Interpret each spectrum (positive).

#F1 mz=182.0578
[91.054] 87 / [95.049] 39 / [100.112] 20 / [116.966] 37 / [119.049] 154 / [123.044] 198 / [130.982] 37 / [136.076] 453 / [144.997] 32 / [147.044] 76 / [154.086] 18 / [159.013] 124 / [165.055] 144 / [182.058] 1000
Best ion formula, uncertain: C10H9NNaO+. This ion alone may not settle the call. Eluted at 81 s.

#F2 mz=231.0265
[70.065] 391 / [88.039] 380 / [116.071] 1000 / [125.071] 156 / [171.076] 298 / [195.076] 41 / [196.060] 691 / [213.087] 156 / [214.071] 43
Fragments with one fitting formula: 88.039 C3H6NO2+, 70.065 C4H8N+. Eluted at 106 s.

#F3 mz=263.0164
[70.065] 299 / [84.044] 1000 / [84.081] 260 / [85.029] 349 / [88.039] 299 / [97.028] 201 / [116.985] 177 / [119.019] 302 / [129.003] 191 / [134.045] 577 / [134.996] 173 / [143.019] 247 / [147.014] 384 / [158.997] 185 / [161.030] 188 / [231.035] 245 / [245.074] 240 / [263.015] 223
Fragments with one fitting formula: 97.028 C5H5O2+, 88.039 C3H6NO2+, 85.029 C4H5O2+, 84.044 C4H6NO+. Eluted at 84 s.

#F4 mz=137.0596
[91.054] 1000 "C7H7+ loss of CH2O2" / [94.065] 85 / [109.065] 59 "C7H9O+ loss of CO" / [110.060] 76 / [119.049] 497 "C8H7O+ loss of H2O" / [121.065] 54 / [137.059] 733 "C8H9O2+ precursor"
Tentatively Phenylacetic acid, O=C(O)Cc1ccccc1 (C8H8O2, [M+H]+). (p = 0.68). Eluted at 87 s.
Possible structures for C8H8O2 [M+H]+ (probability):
  Phenylacetic acid, O=C(O)Cc1ccccc1 (0.68)
  2'-Hydroxyacetophenone, CC(=O)c1ccccc1O (0.05)
  3,4-Dihydroxystyrene, C=Cc1ccc(O)c(O)c1 (0.04)
  something else (0.23)

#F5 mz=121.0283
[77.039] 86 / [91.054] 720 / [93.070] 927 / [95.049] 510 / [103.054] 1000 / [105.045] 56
Composition C7H5O2+; not identified further. Much of the strong signal is not assigned to this ion. Eluted at 105 s.

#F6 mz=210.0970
[83.049] 171 "C5H7O+" / [95.049] 413 "C6H7O+" / [111.044] 404 "C6H7O2+ loss of CH9NO4" / [118.050] 84 "C4H8NO3+ loss of C3H8O3" / [120.081] 182 / [120.995] 79 / [121.065] 893 / [129.055] 753 "C6H9O3+ loss of CH7NO3" / [137.060] 78 / [139.039] 293 "C7H7O3+ loss of H9NO3" / [146.060] 310 / [147.065] 453 "C6H11O4+ loss of CH5NO2" / [148.113] 272 / [157.050] 289 "C7H9O4+ loss of 2 H2O + NH3" / [164.071] 1000 / [192.066] 474 / [193.017] 81 / [193.071] 418 "C7H13O6+ loss of NH3"
Composition C7H16NO6+; not identified further. (p = 0.98). Eluted at 105 s.
Possible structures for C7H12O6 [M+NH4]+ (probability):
  Quinic acid, O=C(O)C1(O)CC(O)C(O)C(O)C1 (0.26)
  something else (0.74)

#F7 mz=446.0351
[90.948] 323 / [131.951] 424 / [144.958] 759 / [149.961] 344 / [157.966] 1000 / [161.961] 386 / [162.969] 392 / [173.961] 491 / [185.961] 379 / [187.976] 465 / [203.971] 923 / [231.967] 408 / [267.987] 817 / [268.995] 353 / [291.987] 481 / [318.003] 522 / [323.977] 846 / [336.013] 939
Reads as inorganic or metal-containing ion. (p = 0.80). Eluted at 92 s.

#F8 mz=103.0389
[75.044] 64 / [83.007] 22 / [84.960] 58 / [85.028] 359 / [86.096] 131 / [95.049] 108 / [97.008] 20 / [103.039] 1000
Losses from the precursor: H2O to 85.028, CO to 75.044. Fragments with one fitting formula: 85.028 C4H5O2+, 75.044 C3H7O2+. Eluted at 100 s.

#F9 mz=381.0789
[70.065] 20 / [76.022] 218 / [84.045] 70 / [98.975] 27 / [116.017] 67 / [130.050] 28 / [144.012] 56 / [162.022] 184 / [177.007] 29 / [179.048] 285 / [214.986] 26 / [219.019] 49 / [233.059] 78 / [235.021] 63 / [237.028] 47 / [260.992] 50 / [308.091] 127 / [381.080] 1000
Losses from the precursor: C6H10O4 to 235.021. Fragments with one fitting formula: 130.050 C5H8NO3+, 84.045 C4H6NO+, 70.065 C4H8N+. Eluted at 85 s.

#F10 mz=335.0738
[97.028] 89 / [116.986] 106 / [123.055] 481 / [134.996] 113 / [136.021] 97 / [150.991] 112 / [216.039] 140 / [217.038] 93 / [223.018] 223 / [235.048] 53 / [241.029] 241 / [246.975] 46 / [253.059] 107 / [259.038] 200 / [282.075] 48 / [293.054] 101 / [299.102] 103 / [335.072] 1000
Fragments with one fitting formula: 123.055 C6H7N2O+, 97.028 C5H5O2+. Eluted at 99 s.

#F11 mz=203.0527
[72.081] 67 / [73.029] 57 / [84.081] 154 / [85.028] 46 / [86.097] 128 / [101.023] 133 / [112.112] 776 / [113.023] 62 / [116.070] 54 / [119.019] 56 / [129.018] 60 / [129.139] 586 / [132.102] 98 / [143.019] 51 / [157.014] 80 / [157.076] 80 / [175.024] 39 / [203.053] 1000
Fragments with one fitting formula: 157.076 C10H9N2+, 157.014 C6H5O5+, 129.018 C5H5O4+, 73.029 C3H5O2+. Eluted at 82 s.

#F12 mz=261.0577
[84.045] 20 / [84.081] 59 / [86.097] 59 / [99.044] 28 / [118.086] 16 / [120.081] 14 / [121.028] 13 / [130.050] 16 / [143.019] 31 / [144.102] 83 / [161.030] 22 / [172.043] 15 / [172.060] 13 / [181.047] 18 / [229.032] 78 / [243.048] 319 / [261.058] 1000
Losses from the precursor: H2O to 243.048, CH4O to 229.032. Fragments with one fitting formula: 99.044 C5H7O2+, 84.045 C4H6NO+. Eluted at 91 s.

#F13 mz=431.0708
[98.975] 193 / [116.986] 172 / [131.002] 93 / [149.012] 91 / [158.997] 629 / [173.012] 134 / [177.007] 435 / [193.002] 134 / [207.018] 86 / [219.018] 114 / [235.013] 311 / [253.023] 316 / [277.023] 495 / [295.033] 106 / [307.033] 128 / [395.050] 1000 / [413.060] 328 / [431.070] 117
Losses from the precursor: H2O to 413.060, 2 H2O to 395.050. Candidate ion formulas, none certain: C10H25O14P2+, score 0.51; C15H21NaO11P+, score 0.41. If right, neutral C10H24O14P2, [M+H]+. Under C10H25O14P2+: peaks explained: 413.060 C10H23O13P2+, 395.050 C10H21O12P2+, 307.033 C7H17O9P2+, 295.033 C6H17O9P2+, 277.023 C6H15O8P2+, 253.023 C4H15O8P2+, 235.013 C4H13O7P2+, 219.018 C4H13O6P2+, 207.018 C3H13O6P2+, 193.002 C2H11O6P2+, 177.007 C2H11O5P2+, 173.012 C3H11O4P2+, 158.997 C2H9O4P2+, 149.012 CH11O4P2+, 131.002 CH9O3P2+, 116.986 H7O3P2+. Eluted at 92 s.

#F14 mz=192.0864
[82.065] 202 "C5H8N+" / [84.045] 431 "C4H6NO+" / [85.028] 75 "C4H5O2+" / [100.076] 97 "C5H10NO+ loss of C2H4O4" / [110.060] 125 "C6H8NO+ loss of CH6O4" / [128.071] 953 "C6H10NO2+ loss of CH2O2 + H2O" / [146.081] 1000 "C6H12NO3+ loss of CH2O2" / [156.066] 527 "C7H10NO3+ loss of 2 H2O" / [174.076] 86 "C7H12NO4+ loss of H2O" / [192.087] 357 "C7H14NO5+ precursor"
Tentatively 2-(2-hydroxyethylamino)pentanedioic acid, O=C(O)CCC(NCCO)C(=O)O (C7H13NO5, [M+H]+). (p = 0.68). Eluted at 86 s.
Possible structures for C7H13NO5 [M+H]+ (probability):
  2-(2-hydroxyethylamino)pentanedioic acid, O=C(O)CCC(NCCO)C(=O)O (0.68)
  CC(C(O)O)N1CC(O)C1C(=O)O (in silico) (0.03)
  something else (0.29)

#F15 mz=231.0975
[70.065] 426 "C4H8N+" / [88.039] 417 "C3H6NO2+" / [116.071] 1000 "C5H10NO2+" / [125.071] 146 "C6H9N2O+" / [171.076] 278 "C7H11N2O3+ loss of C2H4O2" / [195.076] 51 "C9H11N2O3+ loss of 2 H2O" / [196.060] 670 "C9H10NO4+ loss of H2O + NH3" / [213.087] 134 "C9H13N2O4+ loss of H2O" / [214.071] 46 "C9H12NO5+ loss of NH3" / [231.099] 55 "C9H15N2O5+ precursor"
Likely Aspartyl-proline, NC(CC(=O)O)C(=O)N1CCCC1C(=O)O or a close isomer (C9H14N2O5, [M+H]+). (p = 0.71). Eluted at 100 s.
Possible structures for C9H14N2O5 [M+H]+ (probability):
  Aspartyl-proline, NC(CC(=O)O)C(=O)N1CCCC1C(=O)O (0.71)
  something else (0.29)

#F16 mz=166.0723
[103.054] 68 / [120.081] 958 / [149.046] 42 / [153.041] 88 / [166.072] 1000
Best ion formula, uncertain: C6H8N5O+. Eluted at 104 s.

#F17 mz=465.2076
[71.049] 173 "C4H7O+" / [85.029] 99 "C4H5O2+" / [98.060] 630 "C5H8NO+" / [99.044] 200 "C5H7O2+" / [116.071] 235 "C5H10NO2+" / [121.065] 126 "C8H9O+" / [122.068] 52 / [138.055] 64 "C7H8NO2+" / [176.071] 154 "C10H10NO2+" / [188.092] 93 "C8H14NO4+" / [190.086] 54 "C11H12NO2+" / [218.081] 147 "C12H12NO3+" / [235.108] 271 "C12H15N2O3+" / [238.108] 53 "C12H16NO4+" / [250.107] 147 "C13H16NO4+" / [285.144] 61 "C13H21N2O5+" / [303.155] 1000 "C13H23N2O6+" / [465.208] 638 "C19H33N2O11+ precursor"
[M+H]+ of C19H32N2O11; a weak lead is COC1=C(NC(CCC(N)=O)COC2OC(CO)C(O)C(O)C2O)CC(O)(CO)CC1=O or something close to it. (p = 0.51). Eluted at 103 s.
Possible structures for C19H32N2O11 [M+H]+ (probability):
  COC1=C(NC(CCC(N)=O)COC2OC(CO)C(O)C(O)C2O)CC(O)(CO)CC1=O (0.18)
  COC1=C(NC(CCC(N)=O)COC2C(CO)OC(O)C(O)C2O)CC(O)(CO)CC1=O (0.13)
  something else (0.69)

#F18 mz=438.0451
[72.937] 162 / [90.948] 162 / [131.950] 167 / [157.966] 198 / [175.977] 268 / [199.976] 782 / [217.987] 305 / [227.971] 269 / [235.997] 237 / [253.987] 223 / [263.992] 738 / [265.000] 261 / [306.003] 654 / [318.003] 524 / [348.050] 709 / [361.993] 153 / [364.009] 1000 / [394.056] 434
Likely iron adduct ion: FeC14H22O12+. (p = 0.84). Eluted at 106 s.

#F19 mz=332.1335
[85.028] 47 "C4H5O2+" / [108.081] 1000 "C7H10N+" / [124.076] 106 "C7H10NO+" / [134.060] 92 "C8H8NO+" / [136.076] 165 "C8H10NO+" / [152.071] 739 "C8H10NO2+" / [170.081] 83 "C8H12NO3+" / [314.123] 475 "C14H20NO7+ loss of H2O" / [332.133] 538 "C14H22NO8+ precursor"
[M+H]+ of C14H21NO8; a weak lead is Pyridoxine + O-Hex, Cc1ncc(COC2OC(CO)C(O)C(O)C2O)c(CO)c1O or something close to it. Class: Pyridines and derivatives. (p = 0.68). Eluted at 100 s.
Possible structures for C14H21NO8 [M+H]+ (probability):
  Pyridoxine + O-Hex, Cc1ncc(COC2OC(CO)C(O)C(O)C2O)c(CO)c1O (0.24)
  Cc1ncc(COCC2OC(O)C(O)C(O)C2O)c(CO)c1O (0.06)
  Cc1ncc(COC2(CO)OC(CO)C(O)C2O)c(CO)c1O (0.04)
  something else (0.66)

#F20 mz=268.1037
[136.062] 1000 "C5H6N5+" / [206.118] 141 / [268.104] 115 "C10H14N5O4+ precursor"
Likely Adenosine, Nc1ncnc2c1ncn2C1OC(CO)C(O)C1O or a close isomer (C10H13N5O4, [M+H]+). Class: Purine nucleosides. (p = 0.75). Eluted at 99 s.
Possible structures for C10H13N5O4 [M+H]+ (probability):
  Adenosine, Nc1ncnc2c1ncn2C1OC(CO)C(O)C1O (0.33)
  something else (0.67)

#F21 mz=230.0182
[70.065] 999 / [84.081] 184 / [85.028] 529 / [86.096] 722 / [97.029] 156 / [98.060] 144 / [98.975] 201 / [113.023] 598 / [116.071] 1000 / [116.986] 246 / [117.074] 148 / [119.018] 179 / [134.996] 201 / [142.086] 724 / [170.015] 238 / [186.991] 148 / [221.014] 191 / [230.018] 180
Unknown. Eluted at 84 s.

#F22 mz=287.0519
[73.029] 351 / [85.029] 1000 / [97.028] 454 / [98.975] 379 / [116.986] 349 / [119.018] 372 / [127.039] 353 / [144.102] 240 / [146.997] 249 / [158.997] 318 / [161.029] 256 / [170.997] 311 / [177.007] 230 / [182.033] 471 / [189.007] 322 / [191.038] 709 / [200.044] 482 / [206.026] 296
Fragments with one fitting formula: 127.039 C6H7O3+, 97.028 C5H5O2+, 85.029 C4H5O2+, 73.029 C3H5O2+. Eluted at 82 s.

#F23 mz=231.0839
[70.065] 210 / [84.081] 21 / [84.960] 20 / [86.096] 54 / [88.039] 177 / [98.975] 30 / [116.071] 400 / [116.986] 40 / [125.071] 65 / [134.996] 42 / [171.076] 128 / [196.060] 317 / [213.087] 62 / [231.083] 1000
Fragments with one fitting formula: 171.076 C7H11N2O3+, 125.071 C6H9N2O+, 88.039 C3H6NO2+, 84.081 C5H10N+, 70.065 C4H8N+. Eluted at 93 s.

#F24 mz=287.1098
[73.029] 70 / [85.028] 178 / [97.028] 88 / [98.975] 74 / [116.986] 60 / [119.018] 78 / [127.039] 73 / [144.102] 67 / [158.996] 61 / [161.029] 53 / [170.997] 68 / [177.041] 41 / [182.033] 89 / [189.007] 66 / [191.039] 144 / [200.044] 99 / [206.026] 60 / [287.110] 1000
Fragments with one fitting formula: 144.102 C7H14NO2+, 97.028 C5H5O2+, 85.028 C4H5O2+, 73.029 C3H5O2+. Eluted at 81 s.

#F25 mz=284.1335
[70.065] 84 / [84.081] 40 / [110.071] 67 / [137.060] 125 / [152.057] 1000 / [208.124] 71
Fragments with one fitting formula: 110.071 C5H8N3+, 70.065 C4H8N+. Eluted at 101 s.

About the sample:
Source: Solanum lycopersicum
Mass spectrometer: Q Exactive
Run details: material: Leaves; extract: methanol-water (1:1); method: Scherzo column, positive ESI, Q Exactive
Data set: Tomato Endophyte Positive Mode
